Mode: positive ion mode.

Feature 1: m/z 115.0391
{"ms2": [[70.0656,3],[71.0131,2,"C3H3O2+ (loss of C2H4O)"],[71.9297,2],[72.9376,2],[73.0288,2,"C3H5O2+ (loss of C2H2O)"],[73.9380,2],[73.9452,2],[74.9379,8],[85.0285,2,"C4H5O2+ (loss of CH2O)"],[87.0079,26,"C3H3O3+ (loss of C2H4)"],[87.0443,37,"C4H7O2+ (loss of CO)"],[88.9686,8],[90.9478,4],[91.9484,1],[92.9482,7],[93.0368,1],[97.0285,8,"C5H5O2+ (loss of H2O)"],[97.0651,1],[105.9348,3],[106.9790,3],[108.9584,2],[109.9587,1],[110.9586,4],[115.0392,100,"C5H7O3+ (precursor)"]]}
Annotation: C5H7O3+; most likely C5H6O3 as [M+H]+. No structure assigned. This scan alone may not settle the call. Elutes at 4.1 min.
Ranked candidates for C5H6O3 [M+H]+: 4-hydroxy-2,3-dihydropyran-6-one, O=C1C=C(O)CCO1, p=0.08 | 2,3-dihydro-1,4-dioxepin-5-one, O=C1C=COCCO1, p=0.04 | CC1=C(O)C(=O)CO1, p=0.04 | not listed, p=0.84

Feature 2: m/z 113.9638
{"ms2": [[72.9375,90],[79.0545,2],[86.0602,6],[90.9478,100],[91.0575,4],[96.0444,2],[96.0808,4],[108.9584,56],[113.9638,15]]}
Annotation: Likely iron adduct ion: FeC2H4NO+. Elutes at 4.3 min.

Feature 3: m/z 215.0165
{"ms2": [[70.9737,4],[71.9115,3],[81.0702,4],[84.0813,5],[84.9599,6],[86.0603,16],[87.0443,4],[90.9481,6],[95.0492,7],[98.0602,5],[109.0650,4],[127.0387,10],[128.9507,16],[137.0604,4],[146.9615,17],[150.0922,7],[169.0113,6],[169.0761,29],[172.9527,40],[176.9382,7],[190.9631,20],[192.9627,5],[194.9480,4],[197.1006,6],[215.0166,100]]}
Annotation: Losses from the precursor: CH2O2 to 169.0113. Low-mass fragments fit 87.0443 C4H7O2+. Elutes at 4.2 min.

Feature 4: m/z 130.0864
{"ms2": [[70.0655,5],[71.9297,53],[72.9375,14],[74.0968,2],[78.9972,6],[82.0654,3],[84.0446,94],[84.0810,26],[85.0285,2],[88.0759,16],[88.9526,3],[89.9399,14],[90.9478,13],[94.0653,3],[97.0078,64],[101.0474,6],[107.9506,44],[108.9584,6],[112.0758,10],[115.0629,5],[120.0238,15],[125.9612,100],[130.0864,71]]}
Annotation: C6H12NO2+; most likely C6H11NO2 as [M+H]+. No structure assigned. Much of the strong signal is not assigned to this ion. Elutes at 4.0 min.

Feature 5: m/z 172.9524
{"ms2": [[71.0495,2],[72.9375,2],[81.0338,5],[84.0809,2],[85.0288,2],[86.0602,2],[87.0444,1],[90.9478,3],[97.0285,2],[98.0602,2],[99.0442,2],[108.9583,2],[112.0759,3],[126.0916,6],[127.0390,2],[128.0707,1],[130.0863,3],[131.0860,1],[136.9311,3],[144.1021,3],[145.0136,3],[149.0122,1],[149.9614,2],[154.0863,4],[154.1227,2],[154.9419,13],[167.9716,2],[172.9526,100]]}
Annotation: Likely iron adduct ion: FeC2H3N3O3+. This scan alone may not settle the call. Elutes at 4.2 min.

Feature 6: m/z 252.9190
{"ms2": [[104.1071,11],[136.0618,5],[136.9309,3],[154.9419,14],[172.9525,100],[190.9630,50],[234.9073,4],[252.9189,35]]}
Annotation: Likely inorganic or metal-containing ion. Elutes at 4.2 min.

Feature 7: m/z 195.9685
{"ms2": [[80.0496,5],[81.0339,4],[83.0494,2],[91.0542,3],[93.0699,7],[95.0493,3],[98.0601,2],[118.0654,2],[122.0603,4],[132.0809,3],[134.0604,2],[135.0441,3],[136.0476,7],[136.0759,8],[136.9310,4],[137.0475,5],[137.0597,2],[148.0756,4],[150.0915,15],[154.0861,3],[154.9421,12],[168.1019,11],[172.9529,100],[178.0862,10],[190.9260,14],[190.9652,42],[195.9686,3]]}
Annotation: Likely inorganic or metal-containing ion. This scan alone may not settle the call. Elutes at 4.2 min.

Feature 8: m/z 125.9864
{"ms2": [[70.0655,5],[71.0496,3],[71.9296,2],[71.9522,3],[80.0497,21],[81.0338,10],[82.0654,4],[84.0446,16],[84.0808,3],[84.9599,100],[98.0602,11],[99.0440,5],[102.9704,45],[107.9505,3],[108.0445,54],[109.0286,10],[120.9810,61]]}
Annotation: Likely calcium adduct ion: CaC3H4NO2+. Elutes at 4.1 min.

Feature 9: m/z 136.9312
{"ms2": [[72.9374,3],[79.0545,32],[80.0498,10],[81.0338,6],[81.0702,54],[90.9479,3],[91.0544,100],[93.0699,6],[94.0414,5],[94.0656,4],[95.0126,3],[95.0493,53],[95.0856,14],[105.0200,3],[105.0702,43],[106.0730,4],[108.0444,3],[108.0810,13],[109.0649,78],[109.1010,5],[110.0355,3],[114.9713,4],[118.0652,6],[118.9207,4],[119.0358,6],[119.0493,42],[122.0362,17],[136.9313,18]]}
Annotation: Unassigned. Elutes at 4.4 min.

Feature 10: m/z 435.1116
{"ms2": [[185.0424,8,"C6H10NaO5+"],[203.0528,19,"C6H12NaO6+"],[229.0680,14,"C8H14NaO6+"],[231.0480,3],[233.1618,2],[273.0584,8,"C9H14NaO8+ (loss of C6H10O5)"],[347.0971,4],[391.1218,98,"C14H24NaO11+ (loss of CO2)"],[407.1176,3],[435.1115,100,"C15H24NaO13+ (precursor)"]]}
Annotation: C15H24NaO13+; most likely C15H24O13 as [M+Na]+. No structure assigned. Likely class: Organooxygen compounds. Elutes at 4.0 min.

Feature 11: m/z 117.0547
{"ms2": [[71.0131,6,"C3H3O2+ (loss of C2H6O)"],[71.0495,100,"C4H7O+ (loss of CH2O2)"],[71.9298,5],[72.9375,11],[73.0287,43,"C3H5O2+ (loss of C2H4O)"],[75.9357,5],[76.9333,11],[80.9454,4],[81.0337,15,"C5H5O+ (loss of 2 H2O)"],[83.0073,4],[90.9480,10],[92.9482,2],[93.0368,5],[93.9461,4],[94.0360,4],[94.9435,8],[97.0078,7],[98.9756,5],[98.9844,5],[99.0441,79,"C5H7O2+ (loss of H2O)"],[107.9505,2],[108.9584,7],[111.9567,5],[112.9541,7],[115.0541,10],[117.0547,47,"C5H9O3+ (precursor)"]]}
Annotation: C5H9O3+; most likely C5H8O3 as [M+H]+. No structure assigned. Elutes at 4.1 min.

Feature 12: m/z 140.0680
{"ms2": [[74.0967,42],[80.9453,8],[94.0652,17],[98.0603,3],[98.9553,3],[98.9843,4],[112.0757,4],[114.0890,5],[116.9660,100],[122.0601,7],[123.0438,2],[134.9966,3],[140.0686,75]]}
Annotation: Likely inorganic or metal-containing ion. This scan alone may not settle the call. Elutes at 4.4 min.

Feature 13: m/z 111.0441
{"ms2": [[82.0527,5],[83.0494,92,"C5H7O+ (loss of CO)"],[85.0285,3],[88.0044,4],[88.9525,3],[93.0336,5,"C6H5O+ (loss of H2O)"],[97.0095,3],[101.0254,3],[106.0044,5],[106.9629,3],[111.0442,100,"C6H7O2+ (precursor)"]]}
Annotation: C6H7O2+; most likely C6H6O2 as [M+H]+. No structure assigned. Elutes at 4.3 min.
Ranked candidates for C6H6O2 [M+H]+: Hydroquinone, Oc1ccc(O)cc1, p=0.09 | Resorcinol, Oc1cccc(O)c1, p=0.06 | Catechol, Oc1ccccc1O, p=0.06 | 5-Methylfurfural, Cc1ccc(C=O)o1, p=0.04 | not listed, p=0.75

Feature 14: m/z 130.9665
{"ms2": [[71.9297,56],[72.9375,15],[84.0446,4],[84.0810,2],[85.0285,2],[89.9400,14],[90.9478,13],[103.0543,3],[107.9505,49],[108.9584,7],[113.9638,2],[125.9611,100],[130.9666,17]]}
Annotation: Likely inorganic or metal-containing ion. Elutes at 4.0 min.

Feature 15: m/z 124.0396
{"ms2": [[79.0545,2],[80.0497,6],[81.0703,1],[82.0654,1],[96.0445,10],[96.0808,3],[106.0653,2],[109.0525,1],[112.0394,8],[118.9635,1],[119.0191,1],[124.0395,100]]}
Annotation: Losses from the precursor: CO to 96.0445, CO2 to 80.0497. Tentative formulas, best first: C6H6NO2+ 0.88. If C6H6NO2+: fragments: 96.0445 C5H6NO+, 80.0497 C5H6N+. Elutes at 4.5 min.

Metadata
Source: Solanum lycopersicum
Acquired on: Q Exactive
Method: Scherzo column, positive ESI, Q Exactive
Material: Surface
Extract: moist swab (50% ethanol)
Dataset: Tomato Endophyte Positive Mode
MassIVE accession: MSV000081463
